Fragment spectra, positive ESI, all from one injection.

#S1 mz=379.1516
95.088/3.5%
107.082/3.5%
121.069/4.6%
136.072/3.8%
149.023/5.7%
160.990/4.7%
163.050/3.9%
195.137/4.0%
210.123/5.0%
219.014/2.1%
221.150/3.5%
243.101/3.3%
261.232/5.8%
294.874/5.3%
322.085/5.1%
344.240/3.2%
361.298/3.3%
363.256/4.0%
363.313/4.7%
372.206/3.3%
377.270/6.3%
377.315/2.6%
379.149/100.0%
Ion formula probably C21H24NaO5+. This ion alone may not settle the call. RT 386 s.

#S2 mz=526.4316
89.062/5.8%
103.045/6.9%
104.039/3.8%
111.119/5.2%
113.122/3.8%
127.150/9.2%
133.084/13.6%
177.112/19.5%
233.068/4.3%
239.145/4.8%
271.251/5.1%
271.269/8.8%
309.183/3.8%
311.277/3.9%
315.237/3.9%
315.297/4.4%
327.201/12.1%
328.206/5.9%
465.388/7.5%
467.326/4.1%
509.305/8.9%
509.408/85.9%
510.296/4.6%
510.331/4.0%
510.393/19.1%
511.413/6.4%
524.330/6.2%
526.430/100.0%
C27H60NO8+; most likely C27H56O8 as [M+NH4]+. No structure assigned. Likely class: Organooxygen compounds. A better scan would help confirm this. Confidence 0.83. RT 396 s.
Possible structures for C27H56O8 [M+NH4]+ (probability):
CCCCCCCCCCCCCOCCOCCOCCOCCOCCOCCOCCO, p=18%
CC(C)CCCCCCCCCCOCCOCCOCCOCCOCCOCCOCCO, p=13%
other, p=69%

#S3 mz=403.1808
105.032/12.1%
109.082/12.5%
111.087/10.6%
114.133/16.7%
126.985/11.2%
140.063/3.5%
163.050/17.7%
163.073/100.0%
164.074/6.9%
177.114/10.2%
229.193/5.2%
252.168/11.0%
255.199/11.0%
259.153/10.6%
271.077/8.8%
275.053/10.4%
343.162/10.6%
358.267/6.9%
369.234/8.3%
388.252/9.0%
Ion formula probably C21H27N2O6+. A better scan would help confirm this. Confidence 0.71. RT 372 s.

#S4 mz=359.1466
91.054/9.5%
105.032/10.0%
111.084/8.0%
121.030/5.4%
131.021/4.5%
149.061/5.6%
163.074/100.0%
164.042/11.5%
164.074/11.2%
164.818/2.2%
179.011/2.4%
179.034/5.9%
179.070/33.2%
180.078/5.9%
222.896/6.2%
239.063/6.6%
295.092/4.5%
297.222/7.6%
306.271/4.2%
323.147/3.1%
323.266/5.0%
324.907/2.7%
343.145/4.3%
Assigned ions: 179.070 C10H11O3+, 163.074 C10H11O2+, 105.032 C7H5O+, 91.054 C7H7+. C20H23O6+; most likely C20H22O6 as [M+H]+. No structure assigned. Likely class: Benzene and substituted derivatives. Confidence 0.89. RT 378 s.

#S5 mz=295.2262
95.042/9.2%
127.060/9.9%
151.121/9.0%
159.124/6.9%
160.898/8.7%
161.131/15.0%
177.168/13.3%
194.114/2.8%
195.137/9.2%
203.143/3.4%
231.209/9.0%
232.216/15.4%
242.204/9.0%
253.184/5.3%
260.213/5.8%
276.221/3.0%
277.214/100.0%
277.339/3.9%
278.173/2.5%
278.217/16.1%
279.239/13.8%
Fragment formulas: 277.214 C18H29O2+, 195.137 C12H19O2+, 161.131 C12H17+. Ion formula probably C18H31O3+. Confidence 0.59. RT 373 s.

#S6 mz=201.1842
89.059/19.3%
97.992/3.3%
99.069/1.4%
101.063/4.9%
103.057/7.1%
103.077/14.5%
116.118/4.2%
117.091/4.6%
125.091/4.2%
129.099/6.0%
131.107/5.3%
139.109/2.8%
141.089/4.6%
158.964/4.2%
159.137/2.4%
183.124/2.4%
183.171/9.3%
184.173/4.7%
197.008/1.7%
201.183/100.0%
Assigned ions: 159.137 C9H19O2+, 131.107 C7H15O2+, 117.091 C6H13O2+, 103.077 C5H11O2+. C12H25O2+; most likely C12H24O2 as [M+H]+. No structure assigned. RT 377 s.

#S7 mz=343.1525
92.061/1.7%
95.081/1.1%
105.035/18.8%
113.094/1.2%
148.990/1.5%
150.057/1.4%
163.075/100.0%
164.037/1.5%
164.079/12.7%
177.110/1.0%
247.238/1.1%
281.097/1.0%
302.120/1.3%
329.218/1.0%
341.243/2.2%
Tentatively Di(propylene glycol) dibenzoate, CC(COCC(C)OC(=O)c1ccccc1)OC(=O)c1ccccc1 (C20H22O5, [M+H]+). A better scan would help confirm this. Confidence 0.53. RT 390 s.
Possible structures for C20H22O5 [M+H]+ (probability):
Di(propylene glycol) dibenzoate, CC(COCC(C)OC(=O)c1ccccc1)OC(=O)c1ccccc1, p=53%
2-(2-benzoyloxypropoxy)propyl benzoate, CC(COC(=O)c1ccccc1)OCC(C)OC(=O)c1ccccc1, p=7%
3-(3-benzoyloxypropoxy)propyl benzoate, O=C(OCCCOCCCOC(=O)c1ccccc1)c1ccccc1, p=6%
other, p=34%

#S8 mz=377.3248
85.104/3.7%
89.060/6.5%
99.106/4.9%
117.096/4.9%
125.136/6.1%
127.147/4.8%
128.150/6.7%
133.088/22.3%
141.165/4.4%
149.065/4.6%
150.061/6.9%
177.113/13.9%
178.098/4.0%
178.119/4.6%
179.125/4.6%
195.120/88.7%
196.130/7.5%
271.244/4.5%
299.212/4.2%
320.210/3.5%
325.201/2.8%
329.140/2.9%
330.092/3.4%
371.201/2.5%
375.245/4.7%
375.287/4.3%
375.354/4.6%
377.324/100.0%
Fragment formulas: 141.165 C10H21+, 127.147 C9H19+. C21H45O5+; most likely C21H44O5 as [M+H]+. No structure assigned. RT 396 s.

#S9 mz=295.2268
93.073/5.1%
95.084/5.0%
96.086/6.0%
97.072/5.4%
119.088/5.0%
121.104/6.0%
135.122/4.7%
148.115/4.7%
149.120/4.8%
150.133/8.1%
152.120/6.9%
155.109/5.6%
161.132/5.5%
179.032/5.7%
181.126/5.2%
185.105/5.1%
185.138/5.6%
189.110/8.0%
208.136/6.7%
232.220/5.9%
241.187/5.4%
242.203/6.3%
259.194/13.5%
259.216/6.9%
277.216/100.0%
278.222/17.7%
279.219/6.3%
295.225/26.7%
Fragment formulas: 277.216 C18H29O2+, 161.132 C12H17+. Ion formula C18H31O3+; adduct and structure open. Confidence 0.99. RT 372 s.

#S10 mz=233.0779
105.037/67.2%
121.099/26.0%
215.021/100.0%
Ion formula probably C13H13O4+. Possibly formed in the source. RT 384 s.

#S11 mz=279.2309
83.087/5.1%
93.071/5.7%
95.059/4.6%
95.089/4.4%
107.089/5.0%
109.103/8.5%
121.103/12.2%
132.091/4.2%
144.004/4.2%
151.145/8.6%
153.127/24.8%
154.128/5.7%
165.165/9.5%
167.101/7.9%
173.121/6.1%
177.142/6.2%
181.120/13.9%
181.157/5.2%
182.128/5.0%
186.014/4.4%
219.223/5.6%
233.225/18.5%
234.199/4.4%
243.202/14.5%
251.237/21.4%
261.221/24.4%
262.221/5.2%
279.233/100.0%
Ion formula C18H31O2+; adduct and structure open. RT 385 s.

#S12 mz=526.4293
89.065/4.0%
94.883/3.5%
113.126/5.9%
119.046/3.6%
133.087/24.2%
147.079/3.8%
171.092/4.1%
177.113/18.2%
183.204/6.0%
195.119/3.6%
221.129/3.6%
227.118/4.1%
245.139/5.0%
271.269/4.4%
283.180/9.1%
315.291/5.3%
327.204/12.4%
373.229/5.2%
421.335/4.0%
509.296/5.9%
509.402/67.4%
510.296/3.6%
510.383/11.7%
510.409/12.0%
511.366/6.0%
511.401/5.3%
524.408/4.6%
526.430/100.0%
C27H60NO8+; most likely C27H56O8 as [M+NH4]+. No structure assigned. A better scan would help confirm this. Confidence 0.85. RT 397 s.
Possible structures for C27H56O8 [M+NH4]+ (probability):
CCCCCCCCCCCCCOCCOCCOCCOCCOCCOCCOCCO, p=18%
CC(C)CCCCCCCCCCOCCOCCOCCOCCOCCOCCOCCO, p=13%
other, p=69%

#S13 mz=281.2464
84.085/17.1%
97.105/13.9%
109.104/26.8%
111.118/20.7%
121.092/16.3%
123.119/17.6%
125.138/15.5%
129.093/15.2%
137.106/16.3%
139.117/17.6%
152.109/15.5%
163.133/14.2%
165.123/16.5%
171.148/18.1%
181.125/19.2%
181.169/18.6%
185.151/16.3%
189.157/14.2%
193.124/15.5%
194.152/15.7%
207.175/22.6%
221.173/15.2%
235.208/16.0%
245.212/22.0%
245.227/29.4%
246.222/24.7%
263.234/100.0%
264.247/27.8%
Fragments: 263.234 C18H31O+, 245.227 C18H29+, 207.175 C14H23O+, 111.118 C8H15+. Ion formula C18H33O2+; adduct and structure open. Much of the strong signal is not assigned to this ion. RT 369 s.

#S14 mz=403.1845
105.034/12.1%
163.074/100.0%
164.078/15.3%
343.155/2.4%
Fragments: 163.074 C10H11O2+, 105.034 C7H5O+. Ion formula probably C21H27N2O6+. Confidence 0.73. RT 368 s.

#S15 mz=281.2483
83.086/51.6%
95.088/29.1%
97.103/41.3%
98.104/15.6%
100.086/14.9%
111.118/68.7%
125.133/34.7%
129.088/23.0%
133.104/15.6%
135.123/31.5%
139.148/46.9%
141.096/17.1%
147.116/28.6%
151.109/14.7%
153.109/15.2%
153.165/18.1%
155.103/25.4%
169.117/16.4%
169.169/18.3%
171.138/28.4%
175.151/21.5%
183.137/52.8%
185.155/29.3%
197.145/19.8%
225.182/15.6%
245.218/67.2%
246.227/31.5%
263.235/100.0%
Fragment formulas: 263.235 C18H31O+, 111.118 C8H15+. Ion formula C18H33O2+; adduct and structure open. RT 370 s.

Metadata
Organism: Homo sapiens
Mass spectrometer: maXis
Sample: treatment: decomposition of donor body outdoors; method: reverse phase C18, positive ESI, maXis II; extract: 80% methanol; material: skin swab; clinical group: deceased
Data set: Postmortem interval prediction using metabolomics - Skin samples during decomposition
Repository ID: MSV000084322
